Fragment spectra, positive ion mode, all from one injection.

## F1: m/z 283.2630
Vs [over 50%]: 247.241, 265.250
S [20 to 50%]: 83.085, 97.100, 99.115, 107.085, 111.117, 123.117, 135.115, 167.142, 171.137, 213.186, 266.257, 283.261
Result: Ion formula C18H35O2+; adduct and structure open. Eluted at 10.6 min.

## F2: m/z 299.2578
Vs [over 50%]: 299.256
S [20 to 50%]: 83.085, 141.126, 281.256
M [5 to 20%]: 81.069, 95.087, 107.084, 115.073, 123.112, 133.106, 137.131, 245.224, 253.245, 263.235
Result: Ion formula probably C18H35O3+. Eluted at 10.6 min.

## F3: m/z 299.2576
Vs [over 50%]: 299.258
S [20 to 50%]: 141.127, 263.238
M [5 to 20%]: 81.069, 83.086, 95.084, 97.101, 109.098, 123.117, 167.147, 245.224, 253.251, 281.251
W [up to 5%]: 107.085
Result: Ion formula C18H35O3+; adduct and structure open. A better scan would help confirm this. Eluted at 10.6 min.

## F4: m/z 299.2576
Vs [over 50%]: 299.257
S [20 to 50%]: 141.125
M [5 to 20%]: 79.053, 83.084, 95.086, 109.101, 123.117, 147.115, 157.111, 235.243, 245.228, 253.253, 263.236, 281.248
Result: Ion formula C18H35O3+; adduct and structure open. A better scan would help confirm this. Eluted at 10.6 min.

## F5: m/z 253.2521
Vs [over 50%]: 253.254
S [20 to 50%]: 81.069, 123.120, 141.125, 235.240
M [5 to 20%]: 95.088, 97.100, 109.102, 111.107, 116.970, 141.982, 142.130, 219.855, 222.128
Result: Low-mass fragments fit 97.100 C7H13+. Eluted at 10.6 min.

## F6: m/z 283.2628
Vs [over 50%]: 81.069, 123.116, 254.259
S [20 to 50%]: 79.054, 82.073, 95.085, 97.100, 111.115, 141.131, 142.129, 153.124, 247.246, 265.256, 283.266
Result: Ion formula C18H35O2+; adduct and structure open. Eluted at 10.6 min.

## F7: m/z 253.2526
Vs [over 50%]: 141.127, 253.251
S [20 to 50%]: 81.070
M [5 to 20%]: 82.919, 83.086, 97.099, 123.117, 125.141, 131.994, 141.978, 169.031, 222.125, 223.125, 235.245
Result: Ion formula C17H33O+; adduct and structure open. Eluted at 10.7 min.

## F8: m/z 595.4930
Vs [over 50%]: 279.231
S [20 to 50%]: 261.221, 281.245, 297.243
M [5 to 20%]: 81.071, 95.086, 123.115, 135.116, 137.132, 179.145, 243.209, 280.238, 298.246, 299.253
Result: Ion C36H67O6+, likely [M+H]+ of C36H66O6; structure open. (p = 0.74). Eluted at 10.7 min.
Peaks: 95.086: C7H11+; 135.116: C10H15+; 137.132: C10H17+; 243.209: C18H27+; 261.221: C18H29O+; 279.231: C18H31O2+; 281.245: C18H33O2+
Candidates for C36H66O6 [M+H]+, with the chance of each: CCCCCCC(O)CC1OC1CCCCCCCC(=O)OC(CC=CCCCCCCCC(=O)O)CCCCCC 7%; not listed 93%

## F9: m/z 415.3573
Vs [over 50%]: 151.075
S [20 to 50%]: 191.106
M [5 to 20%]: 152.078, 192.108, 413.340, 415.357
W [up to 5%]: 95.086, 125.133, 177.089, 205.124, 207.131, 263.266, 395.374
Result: Tentative formulas, best first: C28H47O2+ (score 0.77, explains 48%). Assuming C28H47O2+: fragments: 191.106 C12H15O2+, 151.075 C9H11O2+. Eluted at 10.7 min.

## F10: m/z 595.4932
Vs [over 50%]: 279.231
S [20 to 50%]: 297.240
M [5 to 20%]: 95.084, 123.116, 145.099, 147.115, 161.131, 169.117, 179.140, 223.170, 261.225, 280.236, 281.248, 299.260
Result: Ion formula probably C36H67O6+. A better scan would help confirm this. Eluted at 10.7 min.

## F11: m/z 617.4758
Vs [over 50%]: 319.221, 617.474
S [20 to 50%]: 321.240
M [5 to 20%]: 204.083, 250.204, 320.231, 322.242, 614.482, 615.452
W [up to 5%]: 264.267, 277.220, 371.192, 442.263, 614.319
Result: Ion formula probably C38H65O6+. A better scan would help confirm this. Eluted at 10.7 min.

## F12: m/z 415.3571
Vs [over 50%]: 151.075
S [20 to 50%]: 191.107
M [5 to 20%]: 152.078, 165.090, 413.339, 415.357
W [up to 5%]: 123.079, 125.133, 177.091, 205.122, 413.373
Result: Ion formula probably C28H47O2+. Likely class: Prenol lipids. (p = 0.87). Eluted at 10.7 min.
Peaks: 151.075: C9H11O2+; 165.090: C10H13O2+; 177.091: C11H13O2+; 205.122: C13H17O2+; 415.357: precursor
Candidates for C28H46O2 [M+H]+, with the chance of each: CC(C)=CCCC(C)CCCC(C)CCCC1(C)CCc2cc(O)c(C)c(C)c2O1 28%; CC(C)=CCCC(C)CCCC(C)CCCC1(C)CCc2c(C)c(O)cc(C)c2O1 13%; not listed 59%

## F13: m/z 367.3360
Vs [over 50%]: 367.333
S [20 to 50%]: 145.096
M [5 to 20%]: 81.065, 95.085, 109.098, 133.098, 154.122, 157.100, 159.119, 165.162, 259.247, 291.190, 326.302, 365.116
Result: Ion formula C27H43+; adduct and structure open. A better scan would help confirm this. Some main peaks are unassigned, so the spectrum may be mixed. Eluted at 10.8 min.

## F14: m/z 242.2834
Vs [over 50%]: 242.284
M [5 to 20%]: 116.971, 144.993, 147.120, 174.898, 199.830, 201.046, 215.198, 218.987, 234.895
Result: Ion formula probably C16H36N+. Eluted at 10.8 min.

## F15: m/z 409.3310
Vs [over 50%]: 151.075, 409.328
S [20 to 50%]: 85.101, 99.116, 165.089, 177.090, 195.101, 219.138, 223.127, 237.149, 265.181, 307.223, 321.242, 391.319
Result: Mass differences fit H2O to 391.319. Low-mass fragments fit 151.075 C9H11O2+, 85.101 C6H13+. Eluted at 10.8 min.

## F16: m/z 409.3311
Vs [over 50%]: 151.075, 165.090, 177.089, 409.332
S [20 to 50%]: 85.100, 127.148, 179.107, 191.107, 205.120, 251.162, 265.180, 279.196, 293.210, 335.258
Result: Low-mass fragments fit 151.075 C9H11O2+, 127.148 C9H19+, 85.100 C6H13+. Eluted at 10.8 min.

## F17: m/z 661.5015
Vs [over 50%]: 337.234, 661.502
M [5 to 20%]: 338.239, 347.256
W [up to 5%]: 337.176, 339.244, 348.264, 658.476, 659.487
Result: Ion formula probably C38H70NaO7+. Another ion of the same compound would help confirm this. (p = 0.80). Eluted at 10.8 min.
Peaks: 337.234: C18H34NaO4+; 661.502: precursor

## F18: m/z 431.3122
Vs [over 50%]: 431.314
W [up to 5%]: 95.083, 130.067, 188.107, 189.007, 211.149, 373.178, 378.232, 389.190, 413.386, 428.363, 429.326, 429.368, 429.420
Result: Ion formula probably C25H44NaO4+. Another ion of the same compound would help confirm this. Eluted at 10.8 min.

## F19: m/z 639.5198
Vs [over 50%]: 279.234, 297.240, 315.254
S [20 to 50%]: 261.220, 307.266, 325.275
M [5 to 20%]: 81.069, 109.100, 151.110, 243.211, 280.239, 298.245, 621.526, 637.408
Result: Ion formula probably C38H71O7+. Another ion of the same compound would help confirm this. Eluted at 10.8 min.

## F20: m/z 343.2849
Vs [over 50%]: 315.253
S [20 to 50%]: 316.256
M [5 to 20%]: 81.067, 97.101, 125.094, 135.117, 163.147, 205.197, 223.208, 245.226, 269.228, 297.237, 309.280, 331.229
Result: Ion formula probably C20H39O4+. A better scan would help confirm this. (p = 0.88). Eluted at 10.8 min.
Peaks: 97.101: C7H13+; 135.117: C10H15+; 163.147: C12H19+; 245.226: C18H29+ loss of C2H10O4; 315.253: C18H35O4+ loss of C2H4
Candidates for C20H38O4 [M+H]+, with the chance of each: Diethyl hexadecanedioate, CCOC(=O)CCCCCCCCCCCCCCC(=O)OCC 12%; diethyl 2-propan-2-yltridecanedioate, CCOC(=O)CCCCCCCCCCC(C(=O)OCC)C(C)C 3%; diethyl 3-ethyltetradecanedioate, CCOC(=O)CCCCCCCCCCC(CC)CC(=O)OCC 3%; diethyl 2,3-dimethyltetradecanedioate, CCOC(=O)CCCCCCCCCCC(C)C(C)C(=O)OCC 3%; not listed 79%

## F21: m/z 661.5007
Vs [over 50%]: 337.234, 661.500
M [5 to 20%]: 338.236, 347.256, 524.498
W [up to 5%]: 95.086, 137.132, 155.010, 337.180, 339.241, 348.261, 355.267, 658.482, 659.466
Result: Ion formula probably C38H70NaO7+. Another ion of the same compound would help confirm this. (p = 0.80). Eluted at 10.8 min.
Peaks: 337.234: C18H34NaO4+; 347.256: C22H35O3+; 661.500: precursor

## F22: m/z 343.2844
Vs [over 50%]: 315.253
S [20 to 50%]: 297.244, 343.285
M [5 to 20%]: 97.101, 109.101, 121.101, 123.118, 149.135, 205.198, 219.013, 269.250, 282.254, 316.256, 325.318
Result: Ion formula probably C20H39O4+. Eluted at 10.8 min.

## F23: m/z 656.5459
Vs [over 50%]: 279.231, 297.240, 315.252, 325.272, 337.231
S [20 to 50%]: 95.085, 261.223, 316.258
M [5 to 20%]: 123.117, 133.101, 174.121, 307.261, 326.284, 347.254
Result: Ion formula probably C38H74NO7+. (p = 0.82). Eluted at 10.8 min.
Peaks: 95.085: C7H11+; 123.117: C9H15+; 133.101: C10H13+; 279.231: C18H31O2+; 307.261: C20H35O2+; 315.252: C18H35O4+; 325.272: C20H37O3+; 326.284: C23H36N+

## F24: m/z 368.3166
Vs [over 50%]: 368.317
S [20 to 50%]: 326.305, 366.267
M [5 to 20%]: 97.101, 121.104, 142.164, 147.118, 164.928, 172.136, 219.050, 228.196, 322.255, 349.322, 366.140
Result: Mass differences fit C2H2O to 326.305. Low-mass fragments fit 97.101 C7H13+. Eluted at 10.8 min.

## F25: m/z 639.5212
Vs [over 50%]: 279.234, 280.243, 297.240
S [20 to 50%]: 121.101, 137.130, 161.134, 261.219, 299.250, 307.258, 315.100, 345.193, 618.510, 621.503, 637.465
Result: Ion formula probably C38H71O7+. Another ion of the same compound would help confirm this. Some main peaks are unassigned, so the spectrum may be mixed. Eluted at 10.8 min.

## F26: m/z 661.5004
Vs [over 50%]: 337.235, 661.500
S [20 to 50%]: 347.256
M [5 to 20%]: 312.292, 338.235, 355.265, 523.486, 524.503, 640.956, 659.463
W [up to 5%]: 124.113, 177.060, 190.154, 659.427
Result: Ion formula probably C38H70NaO7+. Another ion of the same compound would help confirm this. (p = 0.80). Eluted at 10.8 min.
Peaks: 347.256: C22H35O3+; 523.486: C37H63O+; 661.500: precursor

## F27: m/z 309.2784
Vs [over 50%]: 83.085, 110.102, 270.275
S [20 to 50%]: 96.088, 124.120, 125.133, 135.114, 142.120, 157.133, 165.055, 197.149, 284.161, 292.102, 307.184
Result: Ion formula probably C20H37O2+. Some main peaks are unassigned, so the spectrum may be mixed. Eluted at 10.8 min.

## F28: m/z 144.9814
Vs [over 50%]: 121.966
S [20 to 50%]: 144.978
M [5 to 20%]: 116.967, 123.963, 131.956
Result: Likely inorganic or metal-containing ion. (p = 0.80). Eluted at 10.8 min.

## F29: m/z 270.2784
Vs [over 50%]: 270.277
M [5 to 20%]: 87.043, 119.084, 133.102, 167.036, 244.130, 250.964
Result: Ion formula C17H36NO+; adduct and structure open. A better scan would help confirm this. Eluted at 10.9 min.

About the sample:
Species: Mus musculus
Mass spectrometer: Bruker impact HD (Q-TOF)
Preparation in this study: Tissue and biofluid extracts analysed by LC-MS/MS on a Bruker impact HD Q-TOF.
Time: embryonic day 17.5
Study: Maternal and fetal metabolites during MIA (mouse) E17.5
